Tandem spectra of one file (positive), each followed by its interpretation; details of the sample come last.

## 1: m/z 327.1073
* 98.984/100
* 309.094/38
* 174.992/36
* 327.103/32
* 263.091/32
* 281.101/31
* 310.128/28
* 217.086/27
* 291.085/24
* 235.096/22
Mass differences fit CH2O2 + H2O to 263.091. Formula: undetermined. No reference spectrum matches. Retention time: 8.2 min.

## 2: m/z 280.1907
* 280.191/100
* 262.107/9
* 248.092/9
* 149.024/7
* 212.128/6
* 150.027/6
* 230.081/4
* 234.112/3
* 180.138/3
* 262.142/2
Best ion formula, uncertain: C16H26NO3+. Retention time: 8.1 min.

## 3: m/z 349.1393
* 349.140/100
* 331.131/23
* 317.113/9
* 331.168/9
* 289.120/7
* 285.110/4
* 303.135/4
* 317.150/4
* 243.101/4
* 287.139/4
Ion formula C17H21N2O6+; adduct and structure open. Retention time: 8.2 min.

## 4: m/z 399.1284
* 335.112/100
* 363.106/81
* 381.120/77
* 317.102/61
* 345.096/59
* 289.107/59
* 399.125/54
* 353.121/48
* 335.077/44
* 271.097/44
Ion C18H23O10+, likely [M+H]+ of C18H22O10; structure open. Confidence 0.95. Retention time: 8.1 min.
Fragment ions: 271.097: C16H15O4+; 289.107: C16H17O5+; 317.102: C17H17O6+ loss of CH6O4; 335.077: C16H15O8+ loss of C2H8O2; 345.096: C18H17O7+ loss of 3 H2O; 399.125: C18H23O10+ (precursor)

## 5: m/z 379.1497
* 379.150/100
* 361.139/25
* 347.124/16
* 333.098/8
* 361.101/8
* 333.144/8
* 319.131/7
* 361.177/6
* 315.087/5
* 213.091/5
Best ion formula, uncertain: C18H23N2O7+. This scan alone may not settle the call. Confidence 0.80. Retention time: 8.1 min.
Fragment ions: 213.091: C14H13O2+; 315.087: C17H15O6+ loss of CH8N2O; 333.098: C17H17O7+ loss of CH6N2; 347.124: C17H19N2O6+ loss of CH4O; 379.150: C18H23N2O7+ (precursor)

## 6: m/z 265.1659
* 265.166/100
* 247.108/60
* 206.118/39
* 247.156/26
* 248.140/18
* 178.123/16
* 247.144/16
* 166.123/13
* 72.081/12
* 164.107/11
Mass differences fit NH3 to 248.140, H2O to 247.156. Low-mass fragments fit 166.123 C10H16NO+, 164.107 C10H14NO+, 72.081 C4H10N+. Formula: undetermined. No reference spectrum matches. Retention time: 8.1 min.

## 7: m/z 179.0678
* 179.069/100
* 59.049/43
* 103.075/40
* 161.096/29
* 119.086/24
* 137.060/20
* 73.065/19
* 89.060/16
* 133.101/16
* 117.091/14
Best ion formula, uncertain: C8H12NaO3+. Confidence 0.52. Retention time: 8.1 min.
Fragment ions: 59.049: C3H7O+; 73.065: C4H9O+; 89.060: C4H9O2+ loss of C4H3NaO; 103.075: C5H11O2+ loss of C3HNaO; 137.060: C8H9O2+ loss of H3NaO; 179.069: C8H12NaO3+ (precursor)

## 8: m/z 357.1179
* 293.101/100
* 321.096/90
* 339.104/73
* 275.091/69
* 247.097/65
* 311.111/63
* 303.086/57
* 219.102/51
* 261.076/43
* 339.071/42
Ion C16H21O9+, likely [M+H]+ of C16H20O9; structure open. Confidence 0.96. Retention time: 8.2 min.
Fragment ions: 219.102: C13H15O3+; 247.097: C14H15O4+; 261.076: C14H13O5+ loss of C2H8O4; 275.091: C15H15O5+ loss of CH6O4; 303.086: C16H15O6+ loss of 3 H2O

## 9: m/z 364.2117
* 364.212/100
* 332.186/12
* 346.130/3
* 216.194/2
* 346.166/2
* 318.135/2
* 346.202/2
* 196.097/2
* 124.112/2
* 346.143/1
Best ion formula, uncertain: C20H30NO5+. Confidence 0.79. Retention time: 8.1 min.
Fragment ions: 124.112: C8H14N+; 196.097: C10H14NO3+; 332.186: C19H26NO4+ loss of CH4O; 346.202: C20H28NO4+ loss of H2O; 364.212: C20H30NO5+ (precursor)

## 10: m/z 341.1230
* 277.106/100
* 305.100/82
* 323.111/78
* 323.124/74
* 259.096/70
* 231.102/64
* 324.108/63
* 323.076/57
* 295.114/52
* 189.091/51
Ion C16H21O8+, likely [M+H]+ of C16H20O8; structure open. This scan alone may not settle the call. Confidence 0.79. Retention time: 8.2 min.
Fragment ions: 189.091: C12H13O2+; 231.102: C14H15O3+; 259.096: C15H15O4+ loss of CH6O4

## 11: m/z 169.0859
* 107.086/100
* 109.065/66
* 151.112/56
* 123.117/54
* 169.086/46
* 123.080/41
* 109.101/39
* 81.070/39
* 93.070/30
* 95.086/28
Ion C9H13O3+, likely [M+H]+ of C9H12O3; structure open. Confidence 0.76. Retention time: 8.2 min.
Fragment ions: 81.070: C6H9+ loss of C3H4O3; 93.070: C7H9+ loss of C2H4O3; 95.086: C7H11+ loss of C2H2O3; 107.086: C8H11+ loss of CH2O3; 109.065: C7H9O+ loss of C2H4O2; 123.080: C8H11O+ loss of CH2O2; 169.086: C9H13O3+ (precursor)

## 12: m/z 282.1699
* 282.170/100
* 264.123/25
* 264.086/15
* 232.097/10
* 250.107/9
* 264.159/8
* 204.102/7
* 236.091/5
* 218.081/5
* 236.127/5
Best ion formula, uncertain: C15H24NO4+. Retention time: 8.2 min.

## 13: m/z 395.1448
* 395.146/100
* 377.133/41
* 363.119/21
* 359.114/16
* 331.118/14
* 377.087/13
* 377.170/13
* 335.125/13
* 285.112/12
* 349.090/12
Probably not a sample metabolite as such: calcium adduct ion, CaC12H27N4O8+. Confidence 0.66. Retention time: 8.1 min.

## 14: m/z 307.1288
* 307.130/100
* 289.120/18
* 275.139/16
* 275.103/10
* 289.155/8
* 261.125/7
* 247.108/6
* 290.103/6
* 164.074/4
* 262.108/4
Ion formula C15H19N2O5+; adduct and structure open. Confidence 0.98. Retention time: 8.2 min.
Fragment ions: 247.108: C13H15N2O3+ loss of C2H4O2; 262.108: C14H16NO4+ loss of CH3NO; 275.103: C14H15N2O4+ loss of CH4O; 290.103: C15H16NO5+ loss of NH3; 307.130: C15H19N2O5+ (precursor)

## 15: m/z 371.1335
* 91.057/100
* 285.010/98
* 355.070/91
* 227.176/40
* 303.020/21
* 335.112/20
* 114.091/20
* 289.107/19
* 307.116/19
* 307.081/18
Reads as siloxane background ion. Confidence 0.95. Retention time: 8.2 min.

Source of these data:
Source given for the study: environmental samples
Study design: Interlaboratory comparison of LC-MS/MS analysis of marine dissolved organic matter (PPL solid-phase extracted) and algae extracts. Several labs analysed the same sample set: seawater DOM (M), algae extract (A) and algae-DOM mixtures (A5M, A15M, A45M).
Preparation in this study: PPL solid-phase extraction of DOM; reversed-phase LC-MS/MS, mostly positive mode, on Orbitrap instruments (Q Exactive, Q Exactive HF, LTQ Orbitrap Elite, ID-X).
Method: laboratory 24
Extract: PPL solid-phase extraction
Material: algae extract 15% in marine DOM
Dataset: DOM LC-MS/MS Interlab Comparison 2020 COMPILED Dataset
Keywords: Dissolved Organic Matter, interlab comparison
